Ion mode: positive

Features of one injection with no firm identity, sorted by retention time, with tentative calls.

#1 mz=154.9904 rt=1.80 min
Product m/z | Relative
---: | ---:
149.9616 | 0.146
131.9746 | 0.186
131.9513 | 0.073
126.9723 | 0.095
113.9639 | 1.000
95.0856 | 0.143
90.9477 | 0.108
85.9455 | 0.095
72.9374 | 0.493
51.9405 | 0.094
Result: Likely inorganic or metal-containing ion. Estimated probability 0.80.

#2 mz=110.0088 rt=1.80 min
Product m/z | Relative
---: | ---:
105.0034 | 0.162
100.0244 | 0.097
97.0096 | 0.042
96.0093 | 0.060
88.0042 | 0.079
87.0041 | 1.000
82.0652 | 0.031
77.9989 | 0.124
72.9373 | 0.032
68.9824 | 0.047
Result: Reads as magnesium adduct ion (MgC3H4NO2+). Estimated probability 0.94.

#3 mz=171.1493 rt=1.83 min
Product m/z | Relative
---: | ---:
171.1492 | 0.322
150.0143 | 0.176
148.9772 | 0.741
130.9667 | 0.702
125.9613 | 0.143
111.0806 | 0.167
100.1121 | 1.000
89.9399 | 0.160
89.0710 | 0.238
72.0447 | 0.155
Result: Tentative composition C9H19N2O+. Some main peaks are unassigned, so the spectrum may be mixed.

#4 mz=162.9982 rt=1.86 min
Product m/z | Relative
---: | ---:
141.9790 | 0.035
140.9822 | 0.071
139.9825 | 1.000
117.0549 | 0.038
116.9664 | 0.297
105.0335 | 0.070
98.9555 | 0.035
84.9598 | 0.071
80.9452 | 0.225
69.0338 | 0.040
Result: Likely inorganic or metal-containing ion. Estimated probability 0.80.

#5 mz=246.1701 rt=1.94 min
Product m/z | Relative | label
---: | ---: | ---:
230.0479 | 0.206 | 
224.9273 | 0.145 | 
200.1284 | 0.091 | C10H18NO3+ (loss of C2H6O)
184.0432 | 0.116 | 
156.0807 | 0.078 | 
132.0294 | 1.000 | C4H6NO4+
124.0871 | 0.544 | 
102.0550 | 0.131 | C4H8NO2+
86.0964 | 0.112 | C5H12N+
86.0237 | 0.380 | C3H4NO2+
Result: Tentative composition C12H24NO4+. Estimated probability 0.87.

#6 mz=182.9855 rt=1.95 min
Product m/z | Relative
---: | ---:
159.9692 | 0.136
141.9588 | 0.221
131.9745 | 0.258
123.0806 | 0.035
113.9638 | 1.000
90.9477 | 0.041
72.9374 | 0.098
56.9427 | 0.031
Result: Likely inorganic or metal-containing ion. Estimated probability 0.80.

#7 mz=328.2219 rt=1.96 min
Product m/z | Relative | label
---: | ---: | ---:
283.1754 | 0.082 | 
213.1600 | 0.220 | C11H21N2O2+
187.1445 | 0.114 | C9H19N2O2+
185.1651 | 0.477 | C10H21N2O+
117.0741 | 0.074 | 
116.0707 | 1.000 | C5H10NO2+
89.0597 | 0.073 | 
86.0965 | 0.598 | C5H12N+
72.0810 | 0.200 | C4H10N+
70.0654 | 0.159 | C4H8N+
Result: [M+H]+ of C16H29N3O4; a weak lead is Leu-Val-Pro, CC(C)CC(N)C(=O)NC(C(=O)N1CCCC1C(=O)O)C(C)C or something close to it. Class: Carboxylic acids and derivatives. Estimated probability 0.52.
Chance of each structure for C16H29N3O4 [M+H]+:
- Ile-Val-Pro, CCC(C)C(N)C(=O)NC(C(=O)N1CCCC1C(=O)O)C(C)C: 10%
- Val-Ile-Pro, CCC(C)C(NC(=O)C(N)C(C)C)C(=O)N1CCCC1C(=O)O: 8%
- Leu-Val-Pro, CC(C)CC(N)C(=O)NC(C(=O)N1CCCC1C(=O)O)C(C)C: 6%
- Val-Leu-Pro, CC(C)CC(NC(=O)C(N)C(C)C)C(=O)N1CCCC1C(=O)O: 4%
- something else: 72%

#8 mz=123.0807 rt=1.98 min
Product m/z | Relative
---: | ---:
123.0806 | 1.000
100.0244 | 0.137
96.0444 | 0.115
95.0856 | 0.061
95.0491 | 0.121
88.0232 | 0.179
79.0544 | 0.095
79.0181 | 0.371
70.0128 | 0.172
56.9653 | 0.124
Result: C8H11O+; most likely C8H10O as [M+H]+. No structure assigned.

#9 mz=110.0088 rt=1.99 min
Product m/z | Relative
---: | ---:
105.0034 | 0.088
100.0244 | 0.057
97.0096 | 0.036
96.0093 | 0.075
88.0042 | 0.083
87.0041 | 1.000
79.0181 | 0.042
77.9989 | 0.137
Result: Reads as magnesium adduct ion (MgC3H4NO2+). Estimated probability 0.94.

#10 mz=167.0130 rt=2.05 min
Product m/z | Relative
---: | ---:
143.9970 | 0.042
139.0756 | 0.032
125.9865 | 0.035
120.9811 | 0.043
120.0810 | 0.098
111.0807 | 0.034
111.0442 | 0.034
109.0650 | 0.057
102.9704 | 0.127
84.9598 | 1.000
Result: Reads as calcium adduct ion (CaC5H7N2O2+). Estimated probability 0.54.

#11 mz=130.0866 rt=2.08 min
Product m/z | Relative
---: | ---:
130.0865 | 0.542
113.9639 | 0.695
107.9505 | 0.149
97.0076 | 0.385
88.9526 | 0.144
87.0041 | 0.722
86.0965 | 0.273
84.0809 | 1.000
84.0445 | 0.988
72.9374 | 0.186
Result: Composition C6H12NO2+; not identified further.

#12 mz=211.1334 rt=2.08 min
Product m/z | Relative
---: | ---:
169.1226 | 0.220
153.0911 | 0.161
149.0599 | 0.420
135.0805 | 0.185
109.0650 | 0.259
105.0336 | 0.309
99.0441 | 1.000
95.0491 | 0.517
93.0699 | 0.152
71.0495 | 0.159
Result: Mass differences fit C2H2O to 169.1226. Small ions: 169.1226 C10H17O2+, 153.0911 C9H13O2+, 135.0805 C9H11O+, 109.0650 C7H9O+, 99.0441 C5H7O2+, 95.0491 C6H7O+, 93.0699 C7H9+, 71.0495 C4H7O+. No formula scored well. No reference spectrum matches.

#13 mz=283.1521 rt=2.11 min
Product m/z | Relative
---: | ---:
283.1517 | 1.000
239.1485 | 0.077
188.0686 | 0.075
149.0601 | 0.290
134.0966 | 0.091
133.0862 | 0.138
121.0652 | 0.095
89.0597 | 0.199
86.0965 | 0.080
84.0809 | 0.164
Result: Small ions: 134.0966 C9H12N+, 133.0862 C6H13O3+, 89.0597 C4H9O2+, 86.0965 C5H12N+, 84.0809 C5H10N+. Commonly read as 133.0862 (polyethylene glycol unit), 89.0597 (polyethylene glycol unit), 86.0965 (leucine or isoleucine immonium), though other structures fit. No formula scored well. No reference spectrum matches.

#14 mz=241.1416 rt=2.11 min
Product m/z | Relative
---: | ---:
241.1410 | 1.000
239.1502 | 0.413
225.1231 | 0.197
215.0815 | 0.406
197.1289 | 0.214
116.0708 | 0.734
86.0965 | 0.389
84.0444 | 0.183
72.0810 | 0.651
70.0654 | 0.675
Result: Small ions: 86.0965 C5H12N+, 72.0810 C4H10N+, 70.0654 C4H8N+. Commonly read as 86.0965 (leucine or isoleucine immonium), 70.0654 (proline immonium), though other structures fit. No formula scored well. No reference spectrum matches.

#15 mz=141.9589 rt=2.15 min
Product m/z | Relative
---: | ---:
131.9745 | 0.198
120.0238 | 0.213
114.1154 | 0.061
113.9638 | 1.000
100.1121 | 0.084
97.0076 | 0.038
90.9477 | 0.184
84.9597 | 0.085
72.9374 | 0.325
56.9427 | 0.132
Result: Likely inorganic or metal-containing ion. Estimated probability 0.80.
